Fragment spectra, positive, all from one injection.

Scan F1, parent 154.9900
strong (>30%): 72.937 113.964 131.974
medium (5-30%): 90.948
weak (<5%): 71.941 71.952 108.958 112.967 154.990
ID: Likely inorganic or metal-containing ion. RT 356 s.

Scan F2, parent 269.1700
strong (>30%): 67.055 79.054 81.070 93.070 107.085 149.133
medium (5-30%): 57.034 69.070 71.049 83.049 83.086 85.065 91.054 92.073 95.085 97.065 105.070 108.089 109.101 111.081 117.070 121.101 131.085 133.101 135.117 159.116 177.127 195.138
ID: Small ions: 149.133 C11H17+, 111.081 C7H11O+, 107.085 C8H11+, 105.070 C8H9+, 97.065 C6H9O+, 95.085 C7H11+, 93.070 C7H9+, 91.054 C7H7+, 85.065 C5H9O+, 83.086 C6H11+, 83.049 C5H7O+, 81.070 C6H9+, 79.054 C6H7+, 71.049 C4H7O+, 69.070 C5H9+, 67.055 C5H7+, 57.034 C3H5O+. RT 356 s.

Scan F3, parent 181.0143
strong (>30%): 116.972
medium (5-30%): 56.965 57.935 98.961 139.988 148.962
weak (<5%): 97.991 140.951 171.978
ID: Likely inorganic or metal-containing ion. RT 357 s.

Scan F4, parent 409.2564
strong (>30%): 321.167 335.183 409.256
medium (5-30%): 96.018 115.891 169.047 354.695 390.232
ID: Ion formula probably C21H38NaO6+. This scan alone may not settle the call. RT 357 s.
Annotated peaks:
- 409.256 C21H38NaO6+ (precursor)
- 335.183 C17H28NaO5+ (C4H10O lost)
- 321.167 C16H26NaO5+ (C5H12O lost)
- 169.047 C6H10NaO4+

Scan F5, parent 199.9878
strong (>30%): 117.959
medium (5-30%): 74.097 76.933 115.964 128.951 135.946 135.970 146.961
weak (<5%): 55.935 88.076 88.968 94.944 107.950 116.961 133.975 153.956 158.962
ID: Likely inorganic or metal-containing ion. RT 357 s.

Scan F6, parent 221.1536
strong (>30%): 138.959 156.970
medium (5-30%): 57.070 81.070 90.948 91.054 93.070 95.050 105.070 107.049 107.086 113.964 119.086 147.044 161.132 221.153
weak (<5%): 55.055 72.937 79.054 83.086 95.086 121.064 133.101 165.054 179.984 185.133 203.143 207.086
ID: Ion formula probably C14H21O2+. Some main peaks are unassigned, so the spectrum may be mixed. RT 358 s.

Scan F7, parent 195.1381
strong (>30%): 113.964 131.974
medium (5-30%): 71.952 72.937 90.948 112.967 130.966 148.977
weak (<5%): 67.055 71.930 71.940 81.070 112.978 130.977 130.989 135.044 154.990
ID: Ion C12H19O2+, likely [M+H]+ of C12H18O2; structure open. Some main peaks are unassigned, so the spectrum may be mixed. RT 359 s.

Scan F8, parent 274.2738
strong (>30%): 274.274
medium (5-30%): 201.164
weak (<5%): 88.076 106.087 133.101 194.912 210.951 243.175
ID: Ion formula probably C16H36NO2+. RT 359 s.

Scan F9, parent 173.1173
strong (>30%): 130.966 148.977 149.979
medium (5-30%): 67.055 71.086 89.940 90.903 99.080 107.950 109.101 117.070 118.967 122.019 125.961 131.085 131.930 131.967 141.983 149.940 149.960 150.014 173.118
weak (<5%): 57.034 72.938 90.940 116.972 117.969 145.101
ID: Ion formula probably C9H17O3+. This scan alone may not settle the call. Some main peaks are unassigned, so the spectrum may be mixed. RT 360 s.

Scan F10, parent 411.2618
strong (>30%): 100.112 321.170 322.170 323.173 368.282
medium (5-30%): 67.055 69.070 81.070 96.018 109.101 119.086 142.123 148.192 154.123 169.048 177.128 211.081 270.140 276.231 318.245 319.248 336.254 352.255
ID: Small ions: 154.123 C9H16NO+, 142.123 C8H16NO+, 119.086 C9H11+, 109.101 C8H13+, 100.112 C6H14N+, 81.070 C6H9+, 69.070 C5H9+, 67.055 C5H7+. RT 361 s.

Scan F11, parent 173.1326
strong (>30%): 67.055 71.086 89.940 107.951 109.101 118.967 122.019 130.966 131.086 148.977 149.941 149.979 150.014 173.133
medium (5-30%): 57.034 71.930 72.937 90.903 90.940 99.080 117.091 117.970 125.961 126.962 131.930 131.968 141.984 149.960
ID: Composition C13H17+; not identified further. This scan alone may not settle the call. Some main peaks are unassigned, so the spectrum may be mixed. RT 362 s.

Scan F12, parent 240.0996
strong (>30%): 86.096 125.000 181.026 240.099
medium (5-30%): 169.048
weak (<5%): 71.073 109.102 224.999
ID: Tentatively C[N+](C)(C)CCOP(=O)(O)OCCC=O or a related isomer (C8H19NO5P, [M]+). Likely class: Organic phosphoric acids and derivatives. RT 365 s.
Annotated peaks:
- 240.099 C8H19NO5P+ (precursor)
- 181.026 C5H10O5P+ (C3H9N lost)
- 125.000 C2H6O4P+
- 109.102 C8H13+
- 86.096 C5H12N+
Chance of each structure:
- 0.30 Glycero-3-phosphocholine, C[N+](C)(C)CCOP(=O)([O-])OCC(O)CO as [M+H-H2O]+
- 0.21 C[N+](C)(C)CCOP(=O)(O)OCCC=O as [M]+
- 0.06 C[N+](C)(C)CCOP(=O)([O-])OCC1CO1 as [M+H]+
- 0.06 2-oxopropyl 2-(trimethylazaniumyl)ethyl phosphate, CC(=O)COP(=O)([O-])OCC[N+](C)(C)C as [M]+
- 0.37 something else

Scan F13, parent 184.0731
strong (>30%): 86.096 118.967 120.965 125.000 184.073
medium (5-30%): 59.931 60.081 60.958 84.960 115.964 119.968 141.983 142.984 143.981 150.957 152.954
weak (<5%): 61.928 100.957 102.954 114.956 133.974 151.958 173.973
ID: Composition C5H15NO4P+; not identified further. RT 366 s.

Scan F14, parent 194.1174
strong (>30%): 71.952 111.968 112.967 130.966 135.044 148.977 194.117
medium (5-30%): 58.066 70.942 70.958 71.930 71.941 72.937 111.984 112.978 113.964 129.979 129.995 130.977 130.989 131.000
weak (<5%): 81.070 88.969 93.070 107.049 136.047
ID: Composition C11H16NO2+; not identified further. Some main peaks are unassigned, so the spectrum may be mixed. RT 366 s.

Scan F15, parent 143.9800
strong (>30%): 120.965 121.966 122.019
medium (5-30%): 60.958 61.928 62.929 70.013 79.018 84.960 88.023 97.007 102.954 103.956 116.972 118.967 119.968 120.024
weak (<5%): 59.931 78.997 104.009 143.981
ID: Likely inorganic or metal-containing ion. RT 368 s.

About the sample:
Organism: Mus musculus
Instrument: Q Exactive
Sample: method: C18 reverse phase, positive ESI, Q Exactive; sex: female; extract: methanol-water (1:1)
Dataset: ABX 3D Mouse Plates 17-21
MassIVE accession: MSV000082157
